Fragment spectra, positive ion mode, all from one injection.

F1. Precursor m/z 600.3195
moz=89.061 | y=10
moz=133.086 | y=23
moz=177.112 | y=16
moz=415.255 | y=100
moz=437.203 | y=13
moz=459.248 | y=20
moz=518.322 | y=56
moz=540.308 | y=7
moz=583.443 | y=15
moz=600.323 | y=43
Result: Low-mass fragments fit 89.061 C4H9O2+. Formula candidates: C33H46NO9+ (score 0.12, explains 86%). RT 94 s.

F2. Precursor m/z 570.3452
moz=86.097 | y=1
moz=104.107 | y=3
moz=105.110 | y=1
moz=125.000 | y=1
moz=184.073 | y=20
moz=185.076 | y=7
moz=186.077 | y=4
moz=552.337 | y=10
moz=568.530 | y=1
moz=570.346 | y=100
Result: A weak lead: LPC 22:6, C30H50NO7P, [M+H]+. The selected precursor is its M+2 isotope peak. RT 72 s.

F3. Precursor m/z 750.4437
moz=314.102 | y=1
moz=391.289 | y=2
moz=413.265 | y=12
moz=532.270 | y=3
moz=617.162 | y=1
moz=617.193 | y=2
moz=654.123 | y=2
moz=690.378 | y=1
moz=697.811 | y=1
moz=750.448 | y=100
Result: [M+Na]+ of C44H61N3O6; best candidate, uncertain: CC(C)(C)c1cc(Cn2c(=O)n(Cc3cc(C(C)(C)C)c(O)c(C(C)(C)C)c3)c(=O)n(Cc3cc(C(C)(C)C)c(O)c(C(C)(C)C)c3)c2=O)ccc1O. Class: Benzene and substituted derivatives. Another ion of the same compound would help confirm this. RT 261 s.
Annotated peaks: 314.102: C17H16NO5+ | 391.289: C27H37NO+• | 690.378: C42H53NNaO6+ (C2H8N2 lost) | 750.448: C44H61N3NaO6+ (precursor)

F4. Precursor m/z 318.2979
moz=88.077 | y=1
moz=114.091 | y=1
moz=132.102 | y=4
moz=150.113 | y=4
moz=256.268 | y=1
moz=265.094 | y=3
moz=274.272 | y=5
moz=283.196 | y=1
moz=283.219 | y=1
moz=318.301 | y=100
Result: Low-mass fragments fit 88.077 C4H10NO+. RT 33 s.

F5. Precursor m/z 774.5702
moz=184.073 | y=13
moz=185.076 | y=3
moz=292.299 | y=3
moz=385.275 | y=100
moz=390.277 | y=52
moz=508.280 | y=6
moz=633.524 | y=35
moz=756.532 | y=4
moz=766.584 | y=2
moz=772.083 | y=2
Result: A weak lead: PS O-36:2, C42H80NO9P, [M+H]+. RT 399 s.
Annotated peaks: 184.073: C5H15NO4P+ | 385.275: C25H37O3+ | 633.524: C36H74O6P+ (C6H7NO3 lost)

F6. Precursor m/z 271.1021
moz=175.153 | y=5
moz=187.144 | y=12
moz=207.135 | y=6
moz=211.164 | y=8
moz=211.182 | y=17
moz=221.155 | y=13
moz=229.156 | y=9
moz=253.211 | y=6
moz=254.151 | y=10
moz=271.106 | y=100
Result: No confident match or formula. RT 33 s.

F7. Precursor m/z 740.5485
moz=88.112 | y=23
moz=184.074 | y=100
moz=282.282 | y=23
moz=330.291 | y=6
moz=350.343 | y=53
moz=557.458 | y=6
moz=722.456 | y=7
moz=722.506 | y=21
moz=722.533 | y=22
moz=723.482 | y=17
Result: Low-mass fragments fit 88.112 C5H14N+. Formula candidates: C45H74NO7+ (score 0.28, explains 69%); C38H79NO10P+ (score 0.12, explains 78%). RT 312 s.

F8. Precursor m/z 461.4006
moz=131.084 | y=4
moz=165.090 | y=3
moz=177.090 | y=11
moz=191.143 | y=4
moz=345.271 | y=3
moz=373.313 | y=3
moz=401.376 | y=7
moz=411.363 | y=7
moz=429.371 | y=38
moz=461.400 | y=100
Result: C30H53O3+; most likely C30H52O3 as [M+H]+. No structure assigned. RT 328 s.
Annotated peaks: 177.090: C11H13O2+ | 191.143: C13H19O+ | 401.376: C28H49O+ (C2H4O2 lost) | 411.363: C29H47O+ (CH6O2 lost) | 429.371: C29H49O2+ (CH4O lost) | 461.400: C30H53O3+ (precursor)
Structure candidates for C30H52O3 [M+H]+, most likely first: COC12OC(C)(CCCC(C)CCCC(C)CCCC(C)C)CCC1=C(C)C(=O)C(C)=C2C: 23% | COCc1c(C)c(C)c(O)c2c1OC(C)(CCCC(C)CCCC(C)CCCC(C)C)CC2: 11% | COCc1c(C)c2c(c(C)c1O)CCC(C)(CCCC(C)CCCC(C)CCCC(C)C)O2: 6% | COC1Cc2c(C)c(O)c(C)c(C)c2OC1(C)CCCC(C)CCCC(C)CCCC(C)C: 6% | COC(C)(CCCC(C)CCCC(C)CCCC(C)C)CCC1=C(C)C(=O)C(C)=C(C)C1=O: 6% | not listed: 48%

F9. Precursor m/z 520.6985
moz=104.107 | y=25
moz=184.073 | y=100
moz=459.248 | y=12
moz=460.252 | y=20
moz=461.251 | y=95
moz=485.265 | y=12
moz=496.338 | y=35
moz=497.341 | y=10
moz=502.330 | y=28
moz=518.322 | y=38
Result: Low-mass fragments fit 104.107 C5H14NO+. Often a marker: 104.107 (choline); isomers are possible. RT 104 s.

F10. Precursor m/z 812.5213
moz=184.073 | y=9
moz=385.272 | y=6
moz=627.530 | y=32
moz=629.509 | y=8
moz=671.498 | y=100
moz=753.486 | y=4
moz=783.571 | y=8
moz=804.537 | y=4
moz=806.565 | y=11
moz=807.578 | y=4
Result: Ion formula probably C47H75NO8P+. RT 355 s.
Annotated peaks: 184.073: C5H15NO4P+ | 385.272: C18H42O6P+ | 753.486: C45H70O7P+ (C2H5NO lost)

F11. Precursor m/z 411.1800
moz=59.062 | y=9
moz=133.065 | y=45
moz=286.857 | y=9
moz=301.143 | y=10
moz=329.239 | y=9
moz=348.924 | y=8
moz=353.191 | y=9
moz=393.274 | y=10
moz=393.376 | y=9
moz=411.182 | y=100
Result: Ion formula probably C24H27O6+. RT 183 s.

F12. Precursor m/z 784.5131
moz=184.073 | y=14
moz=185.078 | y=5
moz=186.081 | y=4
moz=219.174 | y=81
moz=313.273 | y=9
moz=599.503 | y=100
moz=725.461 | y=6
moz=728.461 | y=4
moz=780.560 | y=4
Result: A weak lead: PS 34:1, C40H76NO10P, [M+Na]+. Another ion of the same compound would help confirm this. RT 339 s.
Annotated peaks: 219.174: C15H23O+ | 313.273: C19H37O3+

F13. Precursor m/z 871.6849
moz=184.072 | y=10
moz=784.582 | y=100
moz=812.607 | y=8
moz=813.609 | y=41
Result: Ion formula probably C49H96N2O8P+. RT 393 s.
Annotated peaks: 784.582: C44H83NO8P+ (C5H13N lost) | 813.609: C45H86N2O8P+ (C4H10 lost)

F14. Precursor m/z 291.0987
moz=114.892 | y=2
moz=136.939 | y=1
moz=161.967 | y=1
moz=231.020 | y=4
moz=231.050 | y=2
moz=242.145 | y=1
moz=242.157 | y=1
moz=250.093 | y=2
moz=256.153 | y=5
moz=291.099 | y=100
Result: Unassigned. RT 31 s.

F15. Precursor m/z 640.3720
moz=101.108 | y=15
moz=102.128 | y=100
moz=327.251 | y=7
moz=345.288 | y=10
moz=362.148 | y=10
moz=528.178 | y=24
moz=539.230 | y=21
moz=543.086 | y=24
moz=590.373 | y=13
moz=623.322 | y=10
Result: Low-mass fragments fit 102.128 C6H16N+, 101.108 C5H13N2+. RT 181 s.

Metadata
Organism: Mus musculus
Treatment: control diet
Material: plasma
Strain: C57BL/6
Time: 16 weeks of age
Dataset: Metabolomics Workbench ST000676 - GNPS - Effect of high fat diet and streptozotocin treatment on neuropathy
Keywords: Metabolomics Workbench, ST000676, MS analysis
Repository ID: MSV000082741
